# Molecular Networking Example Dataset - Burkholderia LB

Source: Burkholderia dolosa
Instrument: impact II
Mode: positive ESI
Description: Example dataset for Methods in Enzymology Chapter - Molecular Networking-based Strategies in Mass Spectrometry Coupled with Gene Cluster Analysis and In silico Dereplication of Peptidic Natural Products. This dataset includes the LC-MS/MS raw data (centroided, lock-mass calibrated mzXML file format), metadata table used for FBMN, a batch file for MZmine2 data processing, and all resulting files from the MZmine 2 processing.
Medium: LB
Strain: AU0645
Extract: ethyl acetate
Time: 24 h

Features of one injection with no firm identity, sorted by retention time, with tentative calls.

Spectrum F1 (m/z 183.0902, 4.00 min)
183.0910 100 precursor
115.0535 21 C9H7+ (C3H4N2 lost)
168.0668 5
What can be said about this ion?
Likely Harman, Cc1nccc2c1[nH]c1ccccc12 (C12H10N2, [M+H]+).
Candidates for C12H10N2 [M+H]+, with the chance of each: Harman, Cc1nccc2c1[nH]c1ccccc12, p=0.74; something else, p=0.26

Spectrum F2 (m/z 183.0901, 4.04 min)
183.0911 100 precursor
115.0532 21 C9H7+ (C3H4N2 lost)
168.0674 4
What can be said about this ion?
Tentatively Harman, Cc1nccc2c1[nH]c1ccccc12 or a related isomer (C12H10N2, [M+H]+).
Candidates for C12H10N2 [M+H]+, with the chance of each: Harman, Cc1nccc2c1[nH]c1ccccc12, p=0.47; something else, p=0.53

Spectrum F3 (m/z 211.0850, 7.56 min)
211.0861 100 precursor
169.0753 56 C11H9N2+ (C2H2O lost)
193.0755 49 C13H9N2+ (H2O lost)
167.0600 13 C11H7N2+ (C2H4O lost)
115.0536 4 C9H7+ (C4H4N2O lost)
86.0956 3
140.0491 3 C10H6N+ (C3H5NO lost)
154.0734 2
Best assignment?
Likely 1-acetyl beta carboline, CC(=O)c1nccc2c1[nH]c1ccccc12 (C13H10N2O, [M+H]+).
Candidates for C13H10N2O [M+H]+, with the chance of each: 1-acetyl beta carboline, CC(=O)c1nccc2c1[nH]c1ccccc12, p=0.74; 1-(3H-benzo[e]benzimidazol-2-yl)ethanone, CC(=O)c1nc2c(ccc3ccccc32)[nH]1, p=0.05; something else, p=0.21

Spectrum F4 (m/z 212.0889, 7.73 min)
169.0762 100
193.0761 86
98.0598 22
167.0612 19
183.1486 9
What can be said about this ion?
Tentatively 1-acetyl beta carboline, CC(=O)c1nccc2c1[nH]c1ccccc12 (C13H10N2O, [M+H]+). The selected precursor is its M+1 isotope peak.

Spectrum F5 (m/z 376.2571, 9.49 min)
376.2587 100 precursor
292.2016 19 C16H26N3O2+ (C5H8O lost)
209.1279 17 C11H17N2O2+
302.1859 16 C17H24N3O2+ (C4H10O lost)
275.1748 10 C16H23N2O2+
218.1282 8 C12H16N3O+
125.0701 3 C6H9N2O+
210.1309 2
191.1174 1 C11H15N2O+
Identity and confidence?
Tentatively CC(C)(C)C(=O)Nc1cc(NC(=O)C(C)(C)C)cc(NC(=O)C(C)(C)C)c1 (C21H33N3O3, [M+H]+). Class: Benzene and substituted derivatives.
Candidates for C21H33N3O3 [M+H]+, with the chance of each: CC(C)(C)C(=O)Nc1cc(NC(=O)C(C)(C)C)cc(NC(=O)C(C)(C)C)c1, p=0.69; something else, p=0.31

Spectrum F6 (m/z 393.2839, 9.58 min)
376.2590 100 C21H34N3O3+ (NH3 lost)
302.1863 21
292.2019 15 C16H26N3O2+
209.1278 9 C11H17N2O2+
275.1751 6 C16H23N2O2+
218.1287 4
Which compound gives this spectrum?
Tentatively CC(C)(C)C(=O)Nc1cc(NC(=O)C(C)(C)C)cc(NC(=O)C(C)(C)C)c1 (C21H33N3O3, [M+NH4]+). Class: Benzene and substituted derivatives.
Candidates for C21H33N3O3 [M+NH4]+, with the chance of each: CC(C)(C)C(=O)Nc1cc(NC(=O)C(C)(C)C)cc(NC(=O)C(C)(C)C)c1, p=0.65; N-[3,5-bis(2-methylbutanoylamino)phenyl]-2-methylbutanamide, CCC(C)C(=O)Nc1cc(NC(=O)C(C)CC)cc(NC(=O)C(C)CC)c1, p=0.05; something else, p=0.30

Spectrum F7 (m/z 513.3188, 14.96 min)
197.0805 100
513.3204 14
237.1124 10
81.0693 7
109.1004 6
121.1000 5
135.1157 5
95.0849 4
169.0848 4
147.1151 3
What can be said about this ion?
Tentative formulas, best first: C31H45O6+ 0.35.

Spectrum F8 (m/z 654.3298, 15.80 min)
637.3045 100 C33H51O8P2+ (NH3 lost)
581.2428 41 C29H43O8P2+ (C4H11N lost)
393.0854 36 C15H23O8P2+
337.0235 24
525.1815 20 C25H35O8P2+
147.1164 11 C11H15+
239.0476 5
Which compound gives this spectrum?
Tentatively CC(C)(C)c1ccc(OP2(=O)OCC3(CO2)COP(=O)(Oc2ccc(C(C)(C)C)cc2C(C)(C)C)OC3)c(C(C)(C)C)c1 (C33H50O8P2, [M+NH4]+).
Candidates for C33H50O8P2 [M+NH4]+, with the chance of each: CC(C)(C)c1ccc(OP2(=O)OCC3(CO2)COP(=O)(Oc2ccc(C(C)(C)C)cc2C(C)(C)C)OC3)c(C(C)(C)C)c1, p=0.62; something else, p=0.38

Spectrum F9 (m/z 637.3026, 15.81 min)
637.3047 100 precursor
337.0231 84
393.0857 67 C15H23O8P2+
581.2419 36 C29H43O8P2+ (C4H8 lost)
525.1799 28 C25H35O8P2+
147.1161 22 C11H15+
239.0463 12
469.1174 12 C21H27O8P2+
394.0894 10
338.0266 10
What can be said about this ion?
Best ion formula, uncertain: C33H51O8P2+. Class: Organic phosphoric acids and derivatives.

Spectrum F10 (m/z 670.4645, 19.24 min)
119.0850 100 C9H11+
385.2952 31 C22H41O5+
519.3698 31 C31H51O6+
653.4407 21 C40H61O7+ (NH3 lost)
135.0801 19 C9H11O+
239.2362 15 C16H31O+
111.0434 12 C6H7O2+
129.0546 10 C6H9O3+
501.3597 10 C31H49O5+
95.0851 9 C7H11+
Which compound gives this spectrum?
Best ion formula, uncertain: C40H64NO7+.
Candidates for C40H60O7 [M+NH4]+, with the chance of each: CCCCCCCCCCCCCCCC(=O)OCC(O)C1OC(c2ccc(C)c(C)c2)OC2COC(c3ccc(C)c(C)c3)OC21 (in silico), p=0.11; CCCCCCCCCCCCCCCC(=O)OC(CO)C1OC(c2ccc(C)c(C)c2)OC2COC(c3ccc(C)c(C)c3)OC21 (in silico), p=0.03; something else, p=0.86

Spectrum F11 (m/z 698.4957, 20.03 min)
119.0850 100 C9H11+
547.3990 27 C33H55O6+
413.3269 21 C24H45O5+
681.4730 19 C42H65O7+ (NH3 lost)
135.0799 18 C9H11O+
129.0537 9 C6H9O3+
95.0856 8 C7H11+
85.0999 7 C6H13+
81.0683 4 C6H9+
What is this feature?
Best ion formula, uncertain: C42H68NO7+.
Candidates for C42H64O7 [M+NH4]+, with the chance of each: CCCCCCCCCCCCCCCCCC(=O)OCC(O)C1OC(c2ccc(C)c(C)c2)OC2COC(c3ccc(C)c(C)c3)OC21, p=0.33; something else, p=0.67
